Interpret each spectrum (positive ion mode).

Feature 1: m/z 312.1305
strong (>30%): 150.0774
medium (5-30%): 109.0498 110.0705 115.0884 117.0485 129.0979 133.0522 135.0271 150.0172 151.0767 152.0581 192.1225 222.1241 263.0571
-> Ion C12H18N5O5+, likely [M+H]+ of C12H17N5O5; structure open. Estimated probability 0.80. It comes off at 57 s.
Assigned peaks: 152.0581 C7H8N2O2+• | 150.0774 C6H8N5+ | 150.0172 C7H4NO3+ | 133.0522 C8H7NO+• | 110.0705 C5H8N3+ | 109.0498 C4H5N4+
Ranked candidates for C12H17N5O5 [M+H]+: 0.21 Cn1cnc2c(ncn2C2OC(CO)C(O)C(O)C2O)c1=N | 0.79 something else

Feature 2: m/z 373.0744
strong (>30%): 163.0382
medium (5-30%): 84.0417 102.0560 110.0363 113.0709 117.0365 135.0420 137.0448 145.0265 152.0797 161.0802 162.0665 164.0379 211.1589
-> Ion formula probably C15H17O11+. This scan alone may not settle the call. Estimated probability 0.70. It comes off at 116 s.
Assigned peaks: 163.0382 C9H7O3+ | 161.0802 C7H13O4+ | 137.0448 C4H9O5+
Ranked candidates for C15H16O11 [M+H]+: 0.14 2-O-caffeoylglucaric acid, O=C(C=Cc1ccc(O)c(O)c1)OC(C(=O)O)C(O)C(O)C(O)C(=O)O | 0.09 2-caffeoylaltraric acid, O=C(O)C(O)C(O)C(O)C(O)(C(=O)O)C(=O)C=Cc1ccc(O)c(O)c1 | 0.77 something else

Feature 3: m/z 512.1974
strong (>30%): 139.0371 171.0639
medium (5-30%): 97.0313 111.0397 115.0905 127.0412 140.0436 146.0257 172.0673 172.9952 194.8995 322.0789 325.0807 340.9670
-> Ion formula probably C20H34NO14+. This scan alone may not settle the call. Some main peaks are unassigned, so the spectrum may be mixed. It comes off at 128 s.

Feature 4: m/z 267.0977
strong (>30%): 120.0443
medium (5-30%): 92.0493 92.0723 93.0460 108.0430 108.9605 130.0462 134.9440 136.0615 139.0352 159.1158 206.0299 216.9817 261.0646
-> Ion C12H15N2O5+, likely [M+H]+ of C12H14N2O5; structure open. Estimated probability 0.72. It comes off at 146 s.
Assigned peaks: 139.0352 C2H7N2O5+ | 120.0443 C7H6NO+ | 108.0430 C6H6NO+ | 92.0493 C6H6N+
Ranked candidates for C12H14N2O5 [M+H]+: 0.36 Aminobenzoyl-glutamate, Nc1ccc(C(=O)NC(CCC(=O)O)C(=O)O)cc1 | 0.64 something else

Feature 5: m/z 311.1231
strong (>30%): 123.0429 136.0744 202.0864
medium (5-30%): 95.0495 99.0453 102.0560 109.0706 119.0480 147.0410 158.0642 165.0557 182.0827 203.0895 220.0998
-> Likely Glutamyltyrosine, NC(CCC(=O)NC(Cc1ccc(O)cc1)C(=O)O)C(=O)O or a close isomer (C14H18N2O6, [M+H]+). Class: Carboxylic acids and derivatives. Estimated probability 0.74. It comes off at 172 s.
Assigned peaks: 202.0864 C12H12NO2+ | 182.0827 C12H10N2+• | 165.0557 C12H7N+• | 136.0744 C8H10NO+ | 123.0429 C7H7O2+ | 119.0480 C8H7O+ | 95.0495 C6H7O+
Ranked candidates for C14H18N2O6 [M+H]+: 0.45 Glutamyltyrosine, NC(CCC(=O)NC(Cc1ccc(O)cc1)C(=O)O)C(=O)O | 0.09 alpha-Glutamyl-Tyrosine, NC(CCC(=O)O)C(=O)NC(Cc1ccc(O)cc1)C(=O)O | 0.08 tyrosylglutamic acid, NC(Cc1ccc(O)cc1)C(=O)NC(CCC(=O)O)C(=O)O | 0.38 something else

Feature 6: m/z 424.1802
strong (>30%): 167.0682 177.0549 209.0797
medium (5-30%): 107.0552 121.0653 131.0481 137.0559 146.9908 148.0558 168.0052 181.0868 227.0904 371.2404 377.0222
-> Ion C17H30NO11+, likely [M+NH4]+ of C17H26O11; structure open. Some main peaks are unassigned, so the spectrum may be mixed. It comes off at 189 s.

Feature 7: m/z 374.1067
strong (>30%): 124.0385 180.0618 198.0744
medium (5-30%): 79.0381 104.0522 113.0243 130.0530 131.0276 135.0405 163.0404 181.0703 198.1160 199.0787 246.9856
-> Ion formula probably C15H20NO10+. Estimated probability 0.55. It comes off at 190 s.
Assigned peaks: 198.0744 C9H12NO4+ | 181.0703 C6H13O6+ | 124.0385 C6H6NO2+ | 79.0381 C2H7O3+

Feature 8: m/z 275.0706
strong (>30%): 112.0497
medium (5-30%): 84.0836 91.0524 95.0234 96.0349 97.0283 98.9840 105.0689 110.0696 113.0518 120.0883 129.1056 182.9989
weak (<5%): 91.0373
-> Small ions: 105.0689 C8H9+, 97.0283 C5H5O2+, 95.0234 C4H3N2O+. No formula scored well. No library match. It comes off at 196 s.

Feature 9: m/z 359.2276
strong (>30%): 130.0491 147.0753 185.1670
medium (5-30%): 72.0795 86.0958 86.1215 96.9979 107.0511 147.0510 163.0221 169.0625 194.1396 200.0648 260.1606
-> Ion C16H31N4O5+, likely [M+H]+ of C16H30N4O5; structure open. Class: Polypeptides. This scan alone may not settle the call. Estimated probability 0.93. It comes off at 206 s.
Assigned peaks: 200.0648 C7H10N3O4+ | 169.0625 C10H7N3+• | 147.0753 C5H11N2O3+ | 130.0491 C5H8NO3+ | 86.0958 C5H12N+ | 72.0795 C4H10N+
Ranked candidates for C16H30N4O5 [M+H]+: 0.27 Val-Leu-Gln, CC(C)CC(NC(=O)C(N)C(C)C)C(=O)NC(CCC(N)=O)C(=O)O | 0.10 Val-Ile-Gln, CCC(C)C(NC(=O)C(N)C(C)C)C(=O)NC(CCC(N)=O)C(=O)O | 0.63 something else

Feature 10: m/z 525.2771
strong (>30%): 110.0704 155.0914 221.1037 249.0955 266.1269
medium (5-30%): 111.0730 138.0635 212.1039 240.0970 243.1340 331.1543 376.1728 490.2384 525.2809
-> Ion formula probably C22H37N8O7+. Class: Polypeptides. Estimated probability 0.55. It comes off at 213 s.
Assigned peaks: 525.2809 precursor | 490.2384 C22H32N7O6+ | 266.1269 C16H16N3O+ | 249.0955 C10H17O7+ | 221.1037 C12H15NO3+• | 155.0914 C6H11N4O+ | 110.0704 C5H8N3+

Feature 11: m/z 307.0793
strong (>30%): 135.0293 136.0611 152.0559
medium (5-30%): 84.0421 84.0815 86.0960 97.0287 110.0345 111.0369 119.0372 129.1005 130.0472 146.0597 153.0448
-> Ion formula probably C15H15O7+. This scan alone may not settle the call. Some main peaks are unassigned, so the spectrum may be mixed. It comes off at 227 s.

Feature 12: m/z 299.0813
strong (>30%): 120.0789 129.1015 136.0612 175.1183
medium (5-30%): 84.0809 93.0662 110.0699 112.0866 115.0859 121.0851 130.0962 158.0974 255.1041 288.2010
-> Small ions: 130.0962 C5H12N3O+, 115.0859 C5H11N2O+, 110.0699 C5H8N3+, 84.0809 C5H10N+. Often a marker: 110.0699 (histidine immonium), 84.0809 (lysine or pipecolate immonium); isomers are possible. No formula scored well. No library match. It comes off at 229 s.

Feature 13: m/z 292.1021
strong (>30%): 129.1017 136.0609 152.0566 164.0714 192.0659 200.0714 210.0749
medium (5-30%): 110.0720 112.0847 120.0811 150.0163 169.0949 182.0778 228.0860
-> The ion is C11H18NO8+. This scan alone may not settle the call. It comes off at 229 s.

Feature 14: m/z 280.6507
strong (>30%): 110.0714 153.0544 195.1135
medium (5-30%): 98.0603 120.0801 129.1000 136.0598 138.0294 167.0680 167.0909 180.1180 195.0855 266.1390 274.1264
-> No formula scored well. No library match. It comes off at 231 s.

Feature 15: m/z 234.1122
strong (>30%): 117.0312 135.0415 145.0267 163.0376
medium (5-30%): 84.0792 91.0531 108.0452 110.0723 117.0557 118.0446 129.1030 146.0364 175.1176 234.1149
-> Ion C13H16NO3+, likely [M+H]+ of C13H15NO3; structure open. It comes off at 233 s.

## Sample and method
Organism: Solanum tuberosum
Acquired on: maXis Impact
Study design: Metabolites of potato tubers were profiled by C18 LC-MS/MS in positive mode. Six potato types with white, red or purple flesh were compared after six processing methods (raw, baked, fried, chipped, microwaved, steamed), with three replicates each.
This injection: treatment: Steamed; material: potato tuber; strain: Atlantic; method: C18 reversed-phase, positive polarity, maXis Impact; flesh color: White
Title: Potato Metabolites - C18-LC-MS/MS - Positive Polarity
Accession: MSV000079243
